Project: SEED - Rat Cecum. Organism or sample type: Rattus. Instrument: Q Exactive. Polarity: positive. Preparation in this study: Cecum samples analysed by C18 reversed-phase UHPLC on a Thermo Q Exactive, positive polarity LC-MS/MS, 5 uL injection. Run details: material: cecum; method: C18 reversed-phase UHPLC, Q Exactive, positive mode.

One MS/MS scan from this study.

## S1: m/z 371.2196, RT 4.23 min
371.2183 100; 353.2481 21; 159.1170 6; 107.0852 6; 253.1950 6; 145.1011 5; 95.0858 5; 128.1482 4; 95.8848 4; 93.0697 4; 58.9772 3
Tentative composition C21H32NaO4+. Another ion of the same compound would help confirm this.
